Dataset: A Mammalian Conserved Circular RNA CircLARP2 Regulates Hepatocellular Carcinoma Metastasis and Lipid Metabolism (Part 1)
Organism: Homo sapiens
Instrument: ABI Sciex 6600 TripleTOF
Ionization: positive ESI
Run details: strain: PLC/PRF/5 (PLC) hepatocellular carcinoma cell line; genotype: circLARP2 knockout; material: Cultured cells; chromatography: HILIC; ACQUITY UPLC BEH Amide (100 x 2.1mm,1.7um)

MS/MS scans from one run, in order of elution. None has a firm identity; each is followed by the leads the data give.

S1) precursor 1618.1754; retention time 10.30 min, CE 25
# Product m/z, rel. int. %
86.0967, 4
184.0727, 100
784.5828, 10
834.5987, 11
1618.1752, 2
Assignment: Tentative composition C90H168N2NaO16P2+.

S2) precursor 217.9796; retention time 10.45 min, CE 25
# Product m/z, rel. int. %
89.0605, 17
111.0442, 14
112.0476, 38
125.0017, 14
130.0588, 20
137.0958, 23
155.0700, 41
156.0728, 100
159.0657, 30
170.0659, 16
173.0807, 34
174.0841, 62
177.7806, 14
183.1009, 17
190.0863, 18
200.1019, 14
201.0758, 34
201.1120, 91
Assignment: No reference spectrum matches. No confident formula.

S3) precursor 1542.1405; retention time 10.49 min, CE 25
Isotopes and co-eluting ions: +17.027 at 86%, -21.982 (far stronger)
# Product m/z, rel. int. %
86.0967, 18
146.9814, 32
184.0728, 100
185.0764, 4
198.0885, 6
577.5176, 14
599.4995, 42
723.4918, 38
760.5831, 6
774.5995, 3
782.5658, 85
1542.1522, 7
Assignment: The ion is C84H164N2NaO16P2+. Another ion of the same compound would help confirm this. Some main peaks are unassigned, so the spectrum may be mixed.

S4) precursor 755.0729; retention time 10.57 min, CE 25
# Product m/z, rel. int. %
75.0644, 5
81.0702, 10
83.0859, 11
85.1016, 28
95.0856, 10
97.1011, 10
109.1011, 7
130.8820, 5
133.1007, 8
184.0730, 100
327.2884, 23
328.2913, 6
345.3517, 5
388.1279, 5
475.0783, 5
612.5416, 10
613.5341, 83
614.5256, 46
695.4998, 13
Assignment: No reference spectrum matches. No confident formula. By mass alone: 109.1011 C8H13+, 97.1011 C7H13+, 95.0856 C7H11+, 85.1016 C6H13+, 83.0859 C6H11+, 81.0702 C6H9+.

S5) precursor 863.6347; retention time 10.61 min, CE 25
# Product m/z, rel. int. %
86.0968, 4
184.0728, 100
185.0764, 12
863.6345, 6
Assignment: Probably PC 42:6, C50H88NO8P, as [M+H]+. The selected precursor is its M+1 isotope peak. Confidence 0.85.

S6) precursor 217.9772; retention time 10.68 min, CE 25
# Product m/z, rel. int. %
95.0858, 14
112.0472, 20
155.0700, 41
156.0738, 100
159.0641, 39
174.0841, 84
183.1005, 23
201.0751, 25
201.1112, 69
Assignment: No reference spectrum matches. No confident formula.

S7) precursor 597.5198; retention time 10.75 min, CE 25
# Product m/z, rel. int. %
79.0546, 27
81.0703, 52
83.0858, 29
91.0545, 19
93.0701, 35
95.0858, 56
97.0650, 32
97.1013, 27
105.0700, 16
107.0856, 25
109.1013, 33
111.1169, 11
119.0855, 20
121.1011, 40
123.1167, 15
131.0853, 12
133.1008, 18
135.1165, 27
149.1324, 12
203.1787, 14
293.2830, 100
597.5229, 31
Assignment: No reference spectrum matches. No confident formula. By mass alone: 149.1324 C11H17+, 135.1165 C10H15+, 133.1008 C10H13+, 131.0853 C10H11+, 123.1167 C9H15+, 121.1011 C9H13+, 119.0855 C9H11+, 111.1169 C8H15+, 109.1013 C8H13+, 107.0856 C8H11+, 105.0700 C8H9+, 97.1013 C7H13+, 97.0650 C6H9O+, 95.0858 C7H11+, 93.0701 C7H9+, 91.0545 C7H7+, 83.0858 C6H11+, 81.0703 C6H9+, 79.0546 C6H7+. Often a marker: 91.0545 (benzyl or tropylium); isomers are possible.

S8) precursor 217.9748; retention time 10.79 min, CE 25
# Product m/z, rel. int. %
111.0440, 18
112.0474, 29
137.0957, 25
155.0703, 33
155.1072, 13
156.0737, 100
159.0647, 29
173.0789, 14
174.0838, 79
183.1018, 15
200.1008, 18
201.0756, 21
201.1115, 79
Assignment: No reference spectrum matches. No confident formula.

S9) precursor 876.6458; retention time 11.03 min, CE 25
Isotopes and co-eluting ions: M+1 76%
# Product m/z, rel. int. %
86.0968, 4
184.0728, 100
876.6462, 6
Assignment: C51H91NO8P+; most likely C51H90NO8P as [M+H]+. No structure assigned. Likely class: Glycerophospholipids. Confidence 0.88.
Peak formulas, by exact mass: 184.0728 C5H15NO4P+; 876.6462 C51H91NO8P+ precursor

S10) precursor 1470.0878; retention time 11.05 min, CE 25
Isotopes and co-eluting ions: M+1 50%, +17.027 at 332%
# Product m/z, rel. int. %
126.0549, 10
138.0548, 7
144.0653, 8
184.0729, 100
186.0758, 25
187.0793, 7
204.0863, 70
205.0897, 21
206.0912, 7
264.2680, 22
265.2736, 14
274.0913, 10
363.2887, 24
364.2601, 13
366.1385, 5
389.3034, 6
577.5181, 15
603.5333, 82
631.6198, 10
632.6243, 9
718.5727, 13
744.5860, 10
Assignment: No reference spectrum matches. No confident formula. By mass alone: 144.0653 C6H10NO3+, 138.0548 C7H8NO2+, 126.0549 C6H8NO2+.

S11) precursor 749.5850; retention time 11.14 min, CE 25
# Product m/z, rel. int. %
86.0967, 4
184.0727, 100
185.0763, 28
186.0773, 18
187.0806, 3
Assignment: Tentative composition C41H83NO8P+. The selected precursor is its M+1 isotope peak. Confidence 0.50. The spectrum may be mixed.

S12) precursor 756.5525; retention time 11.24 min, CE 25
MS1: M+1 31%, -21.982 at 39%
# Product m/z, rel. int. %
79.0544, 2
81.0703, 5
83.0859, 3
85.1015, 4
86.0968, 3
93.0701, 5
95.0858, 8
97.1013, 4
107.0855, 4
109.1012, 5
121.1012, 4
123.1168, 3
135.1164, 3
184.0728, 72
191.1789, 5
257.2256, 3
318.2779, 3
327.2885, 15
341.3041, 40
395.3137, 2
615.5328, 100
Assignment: The ion is C42H79NO8P+. Likely class: Glycerophospholipids. Confidence 1.00.
Peak formulas, by exact mass: 81.0703 C6H9+; 85.1015 C6H13+; 93.0701 C7H9+; 95.0858 C7H11+; 109.1012 C8H13+; 184.0728 C5H15NO4P+; 191.1789 C14H23+; 327.2885 C20H39O3+; 341.3041 C21H41O3+

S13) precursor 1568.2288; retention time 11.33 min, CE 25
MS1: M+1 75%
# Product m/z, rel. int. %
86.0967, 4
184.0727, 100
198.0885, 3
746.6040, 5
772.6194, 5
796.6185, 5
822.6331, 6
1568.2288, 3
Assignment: Tentative composition C90H173N2O14P2+.
Peak formulas, by exact mass: 86.0967 C5H12N+; 184.0727 C5H15NO4P+; 1568.2288 C90H173N2O14P2+ precursor

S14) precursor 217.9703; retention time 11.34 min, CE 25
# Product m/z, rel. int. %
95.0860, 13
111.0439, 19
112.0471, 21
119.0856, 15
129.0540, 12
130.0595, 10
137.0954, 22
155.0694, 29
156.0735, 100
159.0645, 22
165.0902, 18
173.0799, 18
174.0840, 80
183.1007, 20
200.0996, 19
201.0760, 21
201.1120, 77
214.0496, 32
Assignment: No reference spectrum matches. No confident formula.

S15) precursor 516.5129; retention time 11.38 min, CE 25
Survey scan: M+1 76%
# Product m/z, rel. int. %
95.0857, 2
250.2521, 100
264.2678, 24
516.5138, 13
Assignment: C35H66NO+; most likely C35H69NO3 as [M+H-2H2O]+. No structure assigned. Confidence 0.88.
Peak formulas, by exact mass: 250.2521 C17H32N+; 264.2678 C18H34N+; 516.5138 C35H66NO+ precursor

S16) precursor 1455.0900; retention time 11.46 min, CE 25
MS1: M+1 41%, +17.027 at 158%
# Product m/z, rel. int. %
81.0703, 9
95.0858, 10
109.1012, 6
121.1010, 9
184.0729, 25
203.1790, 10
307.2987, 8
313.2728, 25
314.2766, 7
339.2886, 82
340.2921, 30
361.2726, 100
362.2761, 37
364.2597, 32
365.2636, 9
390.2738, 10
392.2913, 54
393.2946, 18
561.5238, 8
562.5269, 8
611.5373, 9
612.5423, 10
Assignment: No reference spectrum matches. No confident formula. By mass alone: 121.1010 C9H13+, 109.1012 C8H13+, 95.0858 C7H11+, 81.0703 C6H9+.

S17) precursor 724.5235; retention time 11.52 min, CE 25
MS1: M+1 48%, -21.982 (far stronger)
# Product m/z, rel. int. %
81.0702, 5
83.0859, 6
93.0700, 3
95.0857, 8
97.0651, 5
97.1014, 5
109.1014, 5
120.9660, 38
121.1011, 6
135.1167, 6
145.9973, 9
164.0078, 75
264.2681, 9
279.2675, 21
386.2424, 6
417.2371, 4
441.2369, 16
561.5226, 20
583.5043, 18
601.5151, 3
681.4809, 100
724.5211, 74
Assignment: The ion is C39H76NNaO7P+. Likely class: Glycerophospholipids. Confidence 0.97.
Peak formulas, by exact mass: 81.0702 C6H9+; 83.0859 C6H11+; 95.0857 C7H11+; 97.0651 C6H9O+; 97.1014 C7H13+; 109.1014 C8H13+; 121.1011 C9H13+; 135.1167 C10H15+; 145.9973 C2H6NNaO3P+; 164.0078 C2H8NNaO4P+; 264.2681 C18H34N+; 279.2675 C19H35O+; 386.2424 C18H38NNaO4P+; 441.2369 C21H39NaO6P+; 583.5043 C37H68NaO3+; 724.5211 C39H76NNaO7P+ precursor

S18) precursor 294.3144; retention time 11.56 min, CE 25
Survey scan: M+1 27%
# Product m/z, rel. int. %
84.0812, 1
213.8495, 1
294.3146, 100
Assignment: The ion is C20H40N+. This scan alone may not settle the call. Confidence 0.96.
Possible structures for C20H39N [M+H]+ (probability): 10% 2-[(Z)-2-methyltetradec-2-enyl]piperidine, CCCCCCCCCCCC=C(C)CC1CCCCN1; 90% not listed
Peak formulas, by exact mass: 84.0812 C5H10N+; 294.3146 C20H40N+ precursor

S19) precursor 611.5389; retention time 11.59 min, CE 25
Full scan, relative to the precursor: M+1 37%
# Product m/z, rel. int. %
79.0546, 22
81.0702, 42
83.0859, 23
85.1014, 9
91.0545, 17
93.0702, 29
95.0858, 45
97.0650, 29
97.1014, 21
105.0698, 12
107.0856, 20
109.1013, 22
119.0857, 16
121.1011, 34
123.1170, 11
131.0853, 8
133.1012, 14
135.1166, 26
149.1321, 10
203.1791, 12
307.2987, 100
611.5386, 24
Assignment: Tentative composition C41H71O3+. Confidence 0.73.
Peak formulas, by exact mass: 79.0546 C6H7+; 81.0702 C6H9+; 83.0859 C6H11+; 85.1014 C6H13+; 91.0545 C7H7+; 93.0702 C7H9+; 95.0858 C7H11+; 97.0650 C6H9O+; 97.1014 C7H13+; 105.0698 C8H9+; 107.0856 C8H11+; 109.1013 C8H13+; 119.0857 C9H11+; 121.1011 C9H13+; 123.1170 C9H15+; 131.0853 C10H11+; 133.1012 C10H13+; 135.1166 C10H15+; 149.1321 C11H17+; 203.1791 C15H23+; 307.2987 C21H39O+; 611.5386 C41H71O3+ precursor

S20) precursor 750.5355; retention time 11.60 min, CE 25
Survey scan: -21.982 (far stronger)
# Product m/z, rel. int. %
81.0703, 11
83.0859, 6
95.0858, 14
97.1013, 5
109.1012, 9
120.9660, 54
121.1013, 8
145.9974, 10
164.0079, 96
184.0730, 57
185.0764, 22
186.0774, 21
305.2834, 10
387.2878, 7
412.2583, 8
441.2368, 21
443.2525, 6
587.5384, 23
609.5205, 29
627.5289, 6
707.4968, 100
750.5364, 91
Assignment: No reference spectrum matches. No confident formula. By mass alone: 121.1013 C9H13+, 109.1012 C8H13+, 97.1013 C7H13+, 95.0858 C7H11+, 83.0859 C6H11+, 81.0703 C6H9+.

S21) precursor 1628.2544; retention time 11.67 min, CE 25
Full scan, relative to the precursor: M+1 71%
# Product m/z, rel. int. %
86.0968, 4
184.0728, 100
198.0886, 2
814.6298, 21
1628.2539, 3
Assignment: Probably PC 38:2, C46H88NO8P, as [2M+H]+. Another ion of the same compound would help confirm this. Confidence 0.81.
Peak formulas, by exact mass: 86.0968 C5H12N+; 184.0728 C5H15NO4P+; 1628.2539 C92H177N2O16P2+ precursor

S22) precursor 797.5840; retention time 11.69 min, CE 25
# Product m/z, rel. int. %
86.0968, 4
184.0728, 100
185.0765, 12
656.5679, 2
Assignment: Tentative composition C45H83NO8P+. The spectrum may be mixed.
